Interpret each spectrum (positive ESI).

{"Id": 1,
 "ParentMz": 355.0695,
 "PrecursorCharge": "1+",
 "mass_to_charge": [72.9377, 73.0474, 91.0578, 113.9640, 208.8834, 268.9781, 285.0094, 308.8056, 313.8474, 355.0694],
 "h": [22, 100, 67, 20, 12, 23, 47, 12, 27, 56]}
Likely inorganic or metal-containing ion. Confidence 0.65. RT = 0.2 min

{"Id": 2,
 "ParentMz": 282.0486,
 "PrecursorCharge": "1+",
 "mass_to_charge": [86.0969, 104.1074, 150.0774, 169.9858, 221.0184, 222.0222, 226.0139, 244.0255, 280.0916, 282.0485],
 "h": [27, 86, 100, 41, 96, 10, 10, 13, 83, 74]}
Unassigned. RT = 0.3 min

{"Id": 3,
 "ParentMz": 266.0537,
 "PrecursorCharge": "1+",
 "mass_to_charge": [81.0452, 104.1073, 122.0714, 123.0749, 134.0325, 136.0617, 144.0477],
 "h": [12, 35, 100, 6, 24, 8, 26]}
Fragments with one fitting formula: 122.0714 C6H8N3+, 81.0452 C4H5N2+. RT = 0.3 min

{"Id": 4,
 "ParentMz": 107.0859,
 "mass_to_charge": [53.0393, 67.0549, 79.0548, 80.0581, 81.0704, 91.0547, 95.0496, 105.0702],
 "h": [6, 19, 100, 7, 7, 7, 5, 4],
 "ann": ["C4H5+", "C5H7+", "C6H7+", "", "C6H9+", "C7H7+", "", ""]}
Tentative composition C8H11+. Confidence 0.82. RT = 0.2 min

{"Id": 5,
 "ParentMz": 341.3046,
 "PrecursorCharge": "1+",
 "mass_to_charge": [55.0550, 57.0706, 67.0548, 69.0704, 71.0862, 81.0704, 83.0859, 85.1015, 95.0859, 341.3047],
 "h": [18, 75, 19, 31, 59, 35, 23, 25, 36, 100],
 "ann": ["C4H7+", "C4H9+", "C5H7+", "C5H9+", "C5H11+", "C6H9+", "C6H11+", "C6H13+", "C7H11+", "precursor"]}
Probably MG 18:0, C21H42O4, as [M+H-H2O]+. Confidence 0.89. RT = 0.1 min

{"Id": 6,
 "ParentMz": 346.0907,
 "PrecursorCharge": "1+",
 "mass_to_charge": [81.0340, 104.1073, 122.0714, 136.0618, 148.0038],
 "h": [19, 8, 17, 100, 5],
 "ann": ["C5H5O+", "C5H14NO+", "C6H8N3+", "", ""]}
Tentative composition C11H17N5O6P+. Confidence 0.68. RT = 0.4 min.
Structure candidates for C11H16N5O6P [M+H]+, most likely first: COP(=O)(O)OCC1OC(n2cnc3c(N)ncnc32)CC1O: 15% | none of these: 85%

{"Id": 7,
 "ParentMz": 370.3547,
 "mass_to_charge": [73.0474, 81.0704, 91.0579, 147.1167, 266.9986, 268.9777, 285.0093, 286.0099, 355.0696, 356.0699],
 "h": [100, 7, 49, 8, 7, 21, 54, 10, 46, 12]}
Likely siloxane background ion. Confidence 0.95. RT = 0.1 min

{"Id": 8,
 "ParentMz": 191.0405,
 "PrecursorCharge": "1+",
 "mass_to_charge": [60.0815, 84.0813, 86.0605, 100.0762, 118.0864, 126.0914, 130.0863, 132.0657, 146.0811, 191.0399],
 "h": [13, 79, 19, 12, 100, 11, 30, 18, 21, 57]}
No confident match or formula. RT = 0.3 min

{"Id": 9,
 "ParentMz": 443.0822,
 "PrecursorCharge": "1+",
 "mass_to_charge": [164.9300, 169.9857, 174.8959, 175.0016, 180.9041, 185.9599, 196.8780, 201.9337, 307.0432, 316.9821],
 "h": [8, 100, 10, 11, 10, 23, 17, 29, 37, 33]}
Likely inorganic or metal-containing ion. Confidence 0.80. RT = 0.3 min

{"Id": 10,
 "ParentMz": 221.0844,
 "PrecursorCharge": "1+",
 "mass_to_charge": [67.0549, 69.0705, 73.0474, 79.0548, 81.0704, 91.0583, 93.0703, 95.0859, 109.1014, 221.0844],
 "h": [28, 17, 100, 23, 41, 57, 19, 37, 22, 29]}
Fragments with one fitting formula: 109.1014 C8H13+, 95.0859 C7H11+, 93.0703 C7H9+, 81.0704 C6H9+, 79.0548 C6H7+, 69.0705 C5H9+, 67.0549 C5H7+. RT = 0.1 min

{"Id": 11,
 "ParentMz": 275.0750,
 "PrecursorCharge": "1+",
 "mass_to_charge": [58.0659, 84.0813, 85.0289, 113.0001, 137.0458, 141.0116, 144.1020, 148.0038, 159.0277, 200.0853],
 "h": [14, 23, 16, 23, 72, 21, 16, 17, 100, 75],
 "ann": ["C3H8N+", "C5H10N+", "C4H5O2+", "", "C5H5N4O+", "", "", "", "C5H4N4NaO+", ""]}
Likely formula C10H12N4O4 ([M+Na]+, ion C10H12N4NaO4+). Confidence 0.83. RT = 0.3 min.
Structure candidates for C10H12N4O4 [M+Na]+, most likely first: Deoxyinosine, O=c1[nH]cnc2c1ncn2C1CC(O)C(CO)O1: 13% | none of these: 87%

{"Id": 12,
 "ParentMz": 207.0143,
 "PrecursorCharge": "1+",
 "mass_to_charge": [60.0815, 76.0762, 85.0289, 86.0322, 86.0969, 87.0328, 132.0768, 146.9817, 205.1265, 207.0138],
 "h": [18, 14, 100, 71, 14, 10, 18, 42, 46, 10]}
No confident match or formula. RT = 0.3 min

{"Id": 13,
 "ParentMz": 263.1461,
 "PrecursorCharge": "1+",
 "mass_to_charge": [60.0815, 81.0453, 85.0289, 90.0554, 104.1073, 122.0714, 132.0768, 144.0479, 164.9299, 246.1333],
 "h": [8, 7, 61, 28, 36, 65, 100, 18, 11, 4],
 "ann": ["C3H10N+", "C4H5N2+", "C4H5O2+", "C3H8NO2+", "C5H14NO+", "C6H8N3+", "C4H10N3O2+", "", "", ""]}
Tentatively Creatine, CN(CC(=O)O)C(=N)N (C4H9N3O2, [2M+H]+). Another ion of the same compound would help confirm this. Confidence 0.65. RT = 0.3 min

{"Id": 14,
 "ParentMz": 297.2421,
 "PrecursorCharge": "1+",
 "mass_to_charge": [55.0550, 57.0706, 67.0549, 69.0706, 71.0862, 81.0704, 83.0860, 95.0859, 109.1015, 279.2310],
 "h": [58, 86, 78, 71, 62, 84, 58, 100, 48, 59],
 "ann": ["C4H7+", "C4H9+", "C5H7+", "C5H9+", "C5H11+", "C6H9+", "C6H11+", "C7H11+", "C8H13+", ""]}
Tentatively the lipid FA 18:1;O2 (C18H34O4, [M+H-H2O]+). Confidence 0.52. RT = 0.1 min

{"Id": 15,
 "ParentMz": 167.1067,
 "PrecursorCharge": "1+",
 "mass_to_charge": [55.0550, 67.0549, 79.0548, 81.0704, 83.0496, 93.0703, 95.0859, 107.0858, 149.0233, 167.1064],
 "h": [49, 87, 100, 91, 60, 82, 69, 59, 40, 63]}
Precursor loses C2H4O2 to 107.0858. Fragments with one fitting formula: 107.0858 C8H11+, 95.0859 C7H11+, 93.0703 C7H9+, 83.0496 C5H7O+, 81.0704 C6H9+, 79.0548 C6H7+, 67.0549 C5H7+, 55.0550 C4H7+. RT = 0.1 min

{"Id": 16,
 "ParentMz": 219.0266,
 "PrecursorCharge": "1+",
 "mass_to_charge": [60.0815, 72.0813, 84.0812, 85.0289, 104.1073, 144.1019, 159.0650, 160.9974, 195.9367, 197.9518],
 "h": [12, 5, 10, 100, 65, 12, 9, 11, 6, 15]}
Fragments with one fitting formula: 85.0289 C4H5O2+. RT = 0.3 min

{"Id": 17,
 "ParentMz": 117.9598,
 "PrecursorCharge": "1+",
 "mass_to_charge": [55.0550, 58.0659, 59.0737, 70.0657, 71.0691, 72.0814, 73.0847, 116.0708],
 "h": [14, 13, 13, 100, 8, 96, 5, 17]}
No annotation. RT = 0.2 min

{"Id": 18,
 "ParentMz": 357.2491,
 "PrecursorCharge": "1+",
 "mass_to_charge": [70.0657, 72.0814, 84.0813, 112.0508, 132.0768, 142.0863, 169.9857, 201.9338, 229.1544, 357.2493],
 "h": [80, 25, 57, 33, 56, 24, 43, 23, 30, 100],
 "ann": ["C4H8N+", "C4H10N+", "C5H10N+", "C4H6N3O+", "C4H10N3O2+", "C7H12NO2+", "", "", "C11H21N2O3+", "precursor"]}
Tentative composition C17H33N4O4+. The call may need more than this one scan. Confidence 0.70. RT = 0.3 min

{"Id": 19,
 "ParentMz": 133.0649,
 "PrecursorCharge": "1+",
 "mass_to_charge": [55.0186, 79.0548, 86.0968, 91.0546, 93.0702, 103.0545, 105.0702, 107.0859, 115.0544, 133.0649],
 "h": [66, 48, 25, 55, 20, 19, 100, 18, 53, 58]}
Precursor loses H2O to 115.0544, CO to 105.0702, C2H2O to 91.0546, C6H6 to 55.0186. Fragments with one fitting formula: 115.0544 C9H7+, 105.0702 C8H9+, 103.0545 C8H7+, 93.0702 C7H9+, 91.0546 C7H7+, 86.0968 C5H12N+, 79.0548 C6H7+, 55.0186 C3H3O+. RT = 0.0 min

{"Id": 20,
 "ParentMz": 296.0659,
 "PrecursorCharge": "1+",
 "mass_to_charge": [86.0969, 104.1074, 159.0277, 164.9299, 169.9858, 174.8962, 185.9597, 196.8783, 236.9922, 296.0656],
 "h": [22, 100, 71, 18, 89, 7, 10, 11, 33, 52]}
[M+K]+ of C8H20NO6P, probably Glycero-3-phosphocholine, C[N+](C)(C)CCOP(=O)([O-])OCC(O)CO. RT = 0.3 min

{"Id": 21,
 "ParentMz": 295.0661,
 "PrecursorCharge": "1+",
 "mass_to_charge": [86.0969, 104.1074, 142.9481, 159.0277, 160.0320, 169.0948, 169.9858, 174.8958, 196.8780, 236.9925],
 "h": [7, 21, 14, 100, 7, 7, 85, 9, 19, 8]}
Fragments with one fitting formula: 86.0969 C5H12N+. RT = 0.3 min

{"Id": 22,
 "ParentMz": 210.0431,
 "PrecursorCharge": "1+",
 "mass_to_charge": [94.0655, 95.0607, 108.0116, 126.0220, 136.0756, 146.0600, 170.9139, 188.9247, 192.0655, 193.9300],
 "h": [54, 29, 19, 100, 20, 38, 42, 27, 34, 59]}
Fragments with one fitting formula: 95.0607 C5H7N2+, 94.0655 C6H8N+. RT = 0.4 min

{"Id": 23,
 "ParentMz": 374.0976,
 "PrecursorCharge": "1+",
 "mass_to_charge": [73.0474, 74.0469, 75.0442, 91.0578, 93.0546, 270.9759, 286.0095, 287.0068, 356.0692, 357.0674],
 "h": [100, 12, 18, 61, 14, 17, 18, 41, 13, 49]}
Likely metal adduct ion. Confidence 0.53. RT = 0.1 min

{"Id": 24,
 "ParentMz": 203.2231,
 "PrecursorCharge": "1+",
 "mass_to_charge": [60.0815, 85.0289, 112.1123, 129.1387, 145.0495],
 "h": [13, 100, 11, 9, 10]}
Ion formula C10H27N4+; adduct and structure open. Much of the strong signal is not assigned to this ion. RT = 0.4 min

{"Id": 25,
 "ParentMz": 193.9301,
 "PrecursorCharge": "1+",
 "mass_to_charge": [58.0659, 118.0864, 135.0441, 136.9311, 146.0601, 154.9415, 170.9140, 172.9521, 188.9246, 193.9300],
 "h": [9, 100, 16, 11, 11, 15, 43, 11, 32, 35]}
Probably not a sample metabolite as such: iron adduct ion, FeC3H5NO3Cl+. A better scan would help confirm this. Confidence 0.80. RT = 0.4 min

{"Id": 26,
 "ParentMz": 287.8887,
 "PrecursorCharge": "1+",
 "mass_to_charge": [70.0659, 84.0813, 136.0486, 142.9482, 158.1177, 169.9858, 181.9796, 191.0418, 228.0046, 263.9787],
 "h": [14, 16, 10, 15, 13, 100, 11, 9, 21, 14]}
Likely inorganic or metal-containing ion. A better scan would help confirm this. Confidence 0.78. RT = 0.2 min

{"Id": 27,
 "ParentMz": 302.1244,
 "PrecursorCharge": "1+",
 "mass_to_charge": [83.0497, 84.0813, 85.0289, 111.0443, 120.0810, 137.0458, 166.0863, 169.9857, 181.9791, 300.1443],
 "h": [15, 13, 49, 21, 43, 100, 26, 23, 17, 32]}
Fragments with one fitting formula: 120.0810 C8H10N+, 111.0443 C6H7O2+, 85.0289 C4H5O2+, 84.0813 C5H10N+, 83.0497 C5H7O+. RT = 0.4 min

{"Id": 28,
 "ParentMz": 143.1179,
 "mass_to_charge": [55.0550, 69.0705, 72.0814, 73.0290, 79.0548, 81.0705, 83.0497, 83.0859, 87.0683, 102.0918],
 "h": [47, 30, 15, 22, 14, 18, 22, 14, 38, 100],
 "ann": ["C4H7+", "C5H9+", "C4H10N+", "", "C6H7+", "C6H9+", "C5H7O+", "C6H11+", "", "C5H12NO+"]}
Tentative composition C7H15N2O+. Confidence 0.90. RT = 0.2 min

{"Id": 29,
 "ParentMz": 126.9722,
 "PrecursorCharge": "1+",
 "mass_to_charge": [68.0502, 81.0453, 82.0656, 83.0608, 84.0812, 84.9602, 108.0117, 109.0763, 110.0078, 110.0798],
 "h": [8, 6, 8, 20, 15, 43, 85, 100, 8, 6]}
Likely inorganic or metal-containing ion. A better scan would help confirm this. Confidence 0.70. RT = 0.2 min

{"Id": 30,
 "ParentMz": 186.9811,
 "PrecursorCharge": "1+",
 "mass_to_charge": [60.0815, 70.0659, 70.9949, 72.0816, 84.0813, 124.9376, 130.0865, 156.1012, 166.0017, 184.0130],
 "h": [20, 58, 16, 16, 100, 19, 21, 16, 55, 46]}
Likely inorganic or metal-containing ion. A better scan would help confirm this. Confidence 0.78. RT = 0.2 min

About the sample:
Sample origin: Mus musculus
Acquired on: Q Exactive
Study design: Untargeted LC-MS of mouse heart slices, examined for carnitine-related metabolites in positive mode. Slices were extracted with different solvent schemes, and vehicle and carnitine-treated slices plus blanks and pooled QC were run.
Latitude and longitude as deposited: 35.19 N, 97.44 W
Extract: methanol-water (1:1)
Material: heart slices
Method: C8 column, positive mode, Q Exactive
Dataset: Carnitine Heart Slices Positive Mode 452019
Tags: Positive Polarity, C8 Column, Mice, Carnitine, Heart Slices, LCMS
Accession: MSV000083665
